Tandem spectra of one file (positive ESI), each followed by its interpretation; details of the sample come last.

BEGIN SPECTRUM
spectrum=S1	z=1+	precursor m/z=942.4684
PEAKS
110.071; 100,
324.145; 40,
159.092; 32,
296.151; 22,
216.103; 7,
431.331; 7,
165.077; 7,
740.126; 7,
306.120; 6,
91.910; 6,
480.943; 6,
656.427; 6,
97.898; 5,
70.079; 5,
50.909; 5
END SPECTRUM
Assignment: Tentatively CC(C)CC(NC(=O)C(CC(C)C)NC(=O)C(CO)NC(=O)C(C)NC(=O)C(CO)NC(=O)C(CCC(=O)O)NC(=O)C(Cc1c[nH]c2ccccc12)NC(=O)C(N)Cc1cnc[nH]1)C(=O)O or a related isomer (C43H63N11O13, [M+H]+). Confidence 0.63. RT 188 s.
Ranked candidates for C43H63N11O13 [M+H]+: CC(C)CC(NC(=O)C(CC(C)C)NC(=O)C(CO)NC(=O)C(C)NC(=O)C(CO)NC(=O)C(CCC(=O)O)NC(=O)C(Cc1c[nH]c2ccccc12)NC(=O)C(N)Cc1cnc[nH]1)C(=O)O (63%); something else (37%)
Fragment ions: m/z 110.071 C5H8N3+; m/z 159.092 C10H11N2+; m/z 165.077 C7H9N4O+; m/z 296.151 C16H18N5O+; m/z 306.120 C13H16N5O4+; m/z 431.331 C31H43O+

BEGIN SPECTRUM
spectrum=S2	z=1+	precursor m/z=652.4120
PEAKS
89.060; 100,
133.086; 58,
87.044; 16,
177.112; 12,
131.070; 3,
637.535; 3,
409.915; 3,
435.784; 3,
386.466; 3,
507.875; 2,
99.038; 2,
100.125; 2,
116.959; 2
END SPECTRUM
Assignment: Likely HO-PEG14-OH, OCCOCCOCCOCCOCCOCCOCCOCCOCCOCCOCCOCCOCCOCCO (C28H58O15, [M+NH4]+). Confidence 0.85. RT 187 s.
Ranked candidates for C28H58O15 [M+NH4]+: HO-PEG14-OH, OCCOCCOCCOCCOCCOCCOCCOCCOCCOCCOCCOCCOCCOCCO (85%); something else (15%)
Fragment ions: m/z 87.044 C4H7O2+; m/z 89.060 C4H9O2+ from *CCOCCO; m/z 133.086 C6H13O3+ from *CCOCCOCCO; m/z 177.112 C8H17O4+ from *CCOCCOCCOCCO

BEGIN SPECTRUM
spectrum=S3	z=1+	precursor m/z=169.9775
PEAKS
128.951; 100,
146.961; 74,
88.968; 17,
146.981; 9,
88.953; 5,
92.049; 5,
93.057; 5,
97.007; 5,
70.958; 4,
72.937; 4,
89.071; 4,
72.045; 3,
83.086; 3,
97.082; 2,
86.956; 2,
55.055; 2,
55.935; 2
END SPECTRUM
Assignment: Reads as inorganic or metal-containing ion. Confidence 0.80. RT 201 s.

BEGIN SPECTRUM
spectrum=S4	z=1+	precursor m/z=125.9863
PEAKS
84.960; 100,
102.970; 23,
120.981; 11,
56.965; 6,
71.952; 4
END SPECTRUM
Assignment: Probably not a sample metabolite as such: calcium adduct ion, CaC3H4NO2+. Confidence 0.65. RT 175 s.

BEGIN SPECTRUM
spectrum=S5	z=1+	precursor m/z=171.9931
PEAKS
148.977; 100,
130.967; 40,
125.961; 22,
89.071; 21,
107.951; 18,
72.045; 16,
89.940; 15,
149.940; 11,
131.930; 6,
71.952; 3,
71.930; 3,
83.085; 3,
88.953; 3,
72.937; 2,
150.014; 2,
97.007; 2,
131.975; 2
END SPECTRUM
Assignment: Reads as inorganic or metal-containing ion. Confidence 0.80. RT 184 s.

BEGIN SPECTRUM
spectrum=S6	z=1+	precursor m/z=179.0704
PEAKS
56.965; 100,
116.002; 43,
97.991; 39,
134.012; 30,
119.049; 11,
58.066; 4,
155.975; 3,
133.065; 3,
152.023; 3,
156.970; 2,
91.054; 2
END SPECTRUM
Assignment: Tentative composition C10H11O3+. May be an in-source fragment. Much of the strong signal is not assigned to this ion. RT 183 s.

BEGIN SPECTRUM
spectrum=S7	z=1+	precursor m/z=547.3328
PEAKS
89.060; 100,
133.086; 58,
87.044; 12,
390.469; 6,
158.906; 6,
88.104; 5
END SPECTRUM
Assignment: Likely dodecaethylene glycol, OCCOCCOCCOCCOCCOCCOCCOCCOCCOCCOCCOCCO (C24H50O13, [M+H]+). Class: Organooxygen compounds. Confidence 0.83. RT 177 s.
Ranked candidates for C24H50O13 [M+H]+: dodecaethylene glycol, OCCOCCOCCOCCOCCOCCOCCOCCOCCOCCOCCOCCO (83%); something else (17%)
Fragment ions: m/z 87.044 C4H7O2+; m/z 89.060 C4H9O2+ from *CCOCCO; m/z 133.086 C6H13O3+ from *CCOCCOCCO

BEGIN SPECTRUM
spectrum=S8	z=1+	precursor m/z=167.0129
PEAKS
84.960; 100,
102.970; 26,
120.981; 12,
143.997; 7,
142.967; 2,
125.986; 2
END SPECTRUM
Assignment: Reads as inorganic or metal-containing ion. Confidence 0.80. RT 188 s.

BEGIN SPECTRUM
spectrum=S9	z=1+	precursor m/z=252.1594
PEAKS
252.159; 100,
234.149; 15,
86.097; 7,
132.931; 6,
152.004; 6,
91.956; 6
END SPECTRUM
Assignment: Ion C14H22NO3+, likely [M+H]+ of C14H21NO3; structure open. Confidence 0.76. RT 169 s.
Ranked candidates for C14H21NO3 [M+H]+: (2,3-dimethoxyphenyl)-piperidin-4-ylmethanol, COc1cccc(C(O)C2CCNCC2)c1OC (20%); 2-(hydroxymethyl)-5-(4-propylmorpholin-2-yl)phenol, CCCN1CCOC(c2ccc(CO)c(O)c2)C1 (3%); something else (77%)
Fragment ions: m/z 86.097 C5H12N+ (loss of C9H10O3); m/z 234.149 C14H20NO2+ (loss of H2O); m/z 252.159 precursor

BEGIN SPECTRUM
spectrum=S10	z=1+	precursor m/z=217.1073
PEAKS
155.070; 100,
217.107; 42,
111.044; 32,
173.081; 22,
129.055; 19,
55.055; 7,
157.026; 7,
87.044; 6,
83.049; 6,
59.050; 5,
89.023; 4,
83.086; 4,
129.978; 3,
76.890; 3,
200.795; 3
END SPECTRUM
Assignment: Ion C10H17O5+, likely [M+H]+ of C10H16O5; structure open. Confidence 0.80. RT 166 s.
Ranked candidates: Lactone G (AA-DEG), O=C1CCCCC(=O)OCCOCCO1 as [M+H]+ (30%); bis(2-hydroxyethyl) hexanedioate, O=C(CCCCC(=O)OCCO)OCCO as [M+H-H2O]+ (17%); something else (53%)
Fragment ions: m/z 55.055 C4H7+ (loss of C6H10O5); m/z 59.050 C3H7O+ (loss of C7H10O4); m/z 83.049 C5H7O+ (loss of C5H10O4); m/z 87.044 C4H7O2+ (loss of C6H10O3); m/z 89.023 C3H5O3+ (loss of C7H12O2); m/z 111.044 C6H7O2+ (loss of C4H10O3); m/z 129.055 C6H9O3+ (loss of C4H8O2); m/z 155.070 C8H11O3+ (loss of C2H6O2); m/z 173.081 C8H13O4+ (loss of C2H4O); m/z 217.107 precursor

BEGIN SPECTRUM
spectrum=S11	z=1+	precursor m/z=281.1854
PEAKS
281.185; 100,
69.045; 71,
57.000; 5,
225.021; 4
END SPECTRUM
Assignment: Ion C15H25N2O3+, likely [M+H]+ of C15H24N2O3; structure open. This scan alone may not settle the call. Confidence 0.79. RT 170 s.
Fragment ions: m/z 69.045 C3H5N2+; m/z 281.185 precursor

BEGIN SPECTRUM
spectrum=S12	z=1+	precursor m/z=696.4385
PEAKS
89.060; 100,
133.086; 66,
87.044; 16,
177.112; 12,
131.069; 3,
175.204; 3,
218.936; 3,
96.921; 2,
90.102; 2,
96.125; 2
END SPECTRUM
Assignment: Likely HO-PEG15-OH, OCCOCCOCCOCCOCCOCCOCCOCCOCCOCCOCCOCCOCCOCCOCCO (C30H62O16, [M+NH4]+). Confidence 0.89. RT 190 s.
Ranked candidates for C30H62O16 [M+NH4]+: HO-PEG15-OH, OCCOCCOCCOCCOCCOCCOCCOCCOCCOCCOCCOCCOCCOCCOCCO (89%); something else (11%)
Fragment ions: m/z 87.044 C4H7O2+; m/z 89.060 C4H9O2+ from *CCOCCO; m/z 133.086 C6H13O3+ from *CCOCCOCCO; m/z 177.112 C8H17O4+ from *CCOCCOCCOCCO

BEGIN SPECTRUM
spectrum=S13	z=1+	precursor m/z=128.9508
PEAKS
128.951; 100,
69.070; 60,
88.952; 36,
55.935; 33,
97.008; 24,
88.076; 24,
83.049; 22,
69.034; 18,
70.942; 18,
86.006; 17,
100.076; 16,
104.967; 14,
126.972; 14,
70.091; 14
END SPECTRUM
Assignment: Probably not a sample metabolite as such: iron adduct ion, FeC2H3NO2+. This scan alone may not settle the call. Confidence 0.95. RT 185 s.

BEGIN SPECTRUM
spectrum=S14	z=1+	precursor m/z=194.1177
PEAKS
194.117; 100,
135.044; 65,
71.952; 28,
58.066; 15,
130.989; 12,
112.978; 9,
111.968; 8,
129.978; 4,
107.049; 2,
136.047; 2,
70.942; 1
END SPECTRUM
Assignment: Ion C11H16NO2+, likely [M]+ of C11H16NO2; structure open. Confidence 0.81. RT 186 s.
Ranked candidates for C11H16NO2 [M]+: (4-carboxyphenyl)methyl-trimethylazanium, C[N+](C)(C)Cc1ccc(C(=O)O)cc1 (48%); (3-carboxyphenyl)methyl-trimethylazanium, C[N+](C)(C)Cc1cccc(C(=O)O)c1 (3%); something else (49%)
Fragment ions: m/z 58.066 C3H8N+ (loss of C8H8O2); m/z 135.044 C8H7O2+ (loss of C3H9N); m/z 194.117 precursor

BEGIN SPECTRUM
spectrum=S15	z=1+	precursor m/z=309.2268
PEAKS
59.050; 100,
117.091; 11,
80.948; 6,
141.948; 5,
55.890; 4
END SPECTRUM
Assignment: [M+H]+ of C15H32O6; best candidate, uncertain: PPG (5), CC(O)COC(C)COC(C)COC(C)COC(C)CO. Class: Organooxygen compounds. Confidence 0.65. RT 205 s.
Ranked candidates for C15H32O6 [M+H]+: PPG (5), CC(O)COC(C)COC(C)COC(C)COC(C)CO (65%); CC(O)COC(C)COCC(C)OCC(C)OCC(C)O (18%); CC(O)COCC(C)OC(C)COCC(C)OC(C)CO (5%); something else (12%)
Fragment ions: m/z 59.050 C3H7O+; m/z 117.091 C6H13O2+ (loss of C9H20O4)

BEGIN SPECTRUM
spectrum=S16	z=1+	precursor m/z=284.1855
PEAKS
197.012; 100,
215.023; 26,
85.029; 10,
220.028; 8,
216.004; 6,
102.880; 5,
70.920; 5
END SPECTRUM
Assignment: Ion formula C15H26NO4+; adduct and structure open. This scan alone may not settle the call. Much of the strong signal is not assigned to this ion. RT 178 s.

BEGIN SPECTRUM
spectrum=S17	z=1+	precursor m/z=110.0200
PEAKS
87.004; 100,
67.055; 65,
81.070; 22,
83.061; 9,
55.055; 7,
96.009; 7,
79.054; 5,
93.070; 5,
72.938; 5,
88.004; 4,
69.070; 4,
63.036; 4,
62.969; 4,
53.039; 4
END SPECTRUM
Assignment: No confident formula. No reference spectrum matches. RT 179 s.

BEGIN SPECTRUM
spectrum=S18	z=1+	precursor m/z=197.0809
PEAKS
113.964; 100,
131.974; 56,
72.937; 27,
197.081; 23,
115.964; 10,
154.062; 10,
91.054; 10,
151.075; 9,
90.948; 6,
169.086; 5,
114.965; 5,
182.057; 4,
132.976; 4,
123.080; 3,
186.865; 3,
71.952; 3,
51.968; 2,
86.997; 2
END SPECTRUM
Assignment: Ion C10H13O4+, likely [M+H]+ of C10H12O4; structure open. Much of the strong signal is not assigned to this ion. RT 199 s.

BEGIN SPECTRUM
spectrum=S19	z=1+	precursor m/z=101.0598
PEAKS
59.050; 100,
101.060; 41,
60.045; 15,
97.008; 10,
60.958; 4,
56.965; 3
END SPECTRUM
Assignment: Ion C5H9O2+, likely [M+H]+ of C5H8O2; structure open. Confidence 0.82. RT 168 s.
Ranked candidates: Acetylacetone, CC(=O)CC(C)=O as [M+H]+ (37%); 3-hydroxyisovaleric acid, CC(C)(O)CC(=O)O as [M+H-H2O]+ (4%); Isopropenyl acetate, C=C(C)OC(C)=O as [M+H]+ (4%); something else (55%)
Fragment ions: m/z 59.050 C3H7O+ (loss of C2H2O); m/z 101.060 precursor

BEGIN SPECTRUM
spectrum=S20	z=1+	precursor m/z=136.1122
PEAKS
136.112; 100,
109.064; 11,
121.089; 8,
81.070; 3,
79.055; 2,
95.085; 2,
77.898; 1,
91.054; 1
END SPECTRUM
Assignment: Ion formula C9H14N+; adduct and structure open. Confidence 1.00. RT 169 s.
Fragment ions: m/z 79.055 C6H7+ (loss of C3H7N); m/z 81.070 C6H9+ (loss of C3H5N); m/z 91.054 C7H7+ (loss of C2H7N); m/z 95.085 C7H11+ (loss of C2H3N); m/z 121.089 C8H11N+•; m/z 136.112 precursor

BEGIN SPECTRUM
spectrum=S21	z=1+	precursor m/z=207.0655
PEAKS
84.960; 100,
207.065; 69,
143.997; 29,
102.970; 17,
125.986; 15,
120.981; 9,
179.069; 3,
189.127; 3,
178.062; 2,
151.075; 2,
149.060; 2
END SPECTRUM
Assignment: Probably not a sample metabolite as such: calcium adduct ion, CaC5H15N2O4+. Confidence 0.91. RT 211 s.

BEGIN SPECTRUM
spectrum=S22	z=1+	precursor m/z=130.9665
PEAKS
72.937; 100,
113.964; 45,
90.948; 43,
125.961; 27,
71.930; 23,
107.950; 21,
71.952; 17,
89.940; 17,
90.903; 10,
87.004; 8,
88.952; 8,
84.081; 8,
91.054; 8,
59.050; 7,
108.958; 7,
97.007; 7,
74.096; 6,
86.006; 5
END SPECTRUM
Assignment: Reads as inorganic or metal-containing ion. Confidence 0.80. RT 177 s.

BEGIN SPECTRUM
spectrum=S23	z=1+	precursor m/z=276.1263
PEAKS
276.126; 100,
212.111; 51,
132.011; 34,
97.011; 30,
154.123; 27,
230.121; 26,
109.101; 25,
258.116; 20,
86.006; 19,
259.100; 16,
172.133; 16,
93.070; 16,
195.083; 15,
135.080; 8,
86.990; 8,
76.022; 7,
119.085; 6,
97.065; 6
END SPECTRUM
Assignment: [M+H]+ of C12H21NO4S; best candidate, uncertain: 2-(7-carboxyheptyl)-1,3-thiazolidine-4-carboxylic acid, O=C(O)CCCCCCCC1NC(C(=O)O)CS1. Class: Carboxylic acids and derivatives. Confidence 0.68. RT 170 s.
Ranked candidates for C12H21NO4S [M+H]+: 2-(7-carboxyheptyl)-1,3-thiazolidine-4-carboxylic acid, O=C(O)CCCCCCCC1NC(C(=O)O)CS1 (68%); something else (32%)
Fragment ions: m/z 76.022 C2H6NS+; m/z 86.006 C3H4NS+ (loss of C9H18O4); m/z 86.990 C3H3OS+ (loss of C9H19NO3); m/z 93.070 C7H9+ (loss of C5H13NO4S); m/z 97.011 C5H5S+ (loss of C7H17NO4); m/z 97.065 C6H9O+ (loss of C6H13NO3S); m/z 109.101 C8H13+ (loss of C4H9NO4S); m/z 119.085 C9H11+ (loss of C3H11NO4S); m/z 132.011 C4H6NO2S+ (loss of C8H16O2); m/z 135.080 C9H11O+ (loss of C3H11NO3S); m/z 154.123 C9H16NO+ (loss of C3H6O3S); m/z 172.133 C9H18NO2+ (loss of C3H4O2S); m/z 195.083 C11H15OS+ (loss of CH7NO3); m/z 212.111 C11H18NOS+ (loss of CH2O2 + H2O); m/z 230.121 C11H20NO2S+ (loss of CH2O2); m/z 258.116 C12H20NO3S+ (loss of H2O); m/z 259.100 C12H19O4S+ (loss of NH3); m/z 276.126 precursor

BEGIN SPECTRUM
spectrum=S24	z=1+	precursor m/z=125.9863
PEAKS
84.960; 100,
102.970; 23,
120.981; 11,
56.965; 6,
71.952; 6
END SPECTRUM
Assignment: Probably not a sample metabolite as such: calcium adduct ion, CaC3H4NO2+. Confidence 0.65. RT 206 s.

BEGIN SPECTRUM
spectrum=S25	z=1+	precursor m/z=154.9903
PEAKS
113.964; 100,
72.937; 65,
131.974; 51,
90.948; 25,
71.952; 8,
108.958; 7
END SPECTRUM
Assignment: Reads as inorganic or metal-containing ion. Confidence 0.80. RT 195 s.

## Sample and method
Species: Homo sapiens
Mass spectrometer: Q Exactive
Method: C18 positive mode Q Exactive
Time: Visit2
Material: blood plasma
Sampling clock time: 8:05
Clinical group: healthy baseline
Extract: methanol-water (4:1)
Project: ONR Primary - Human-Plasma
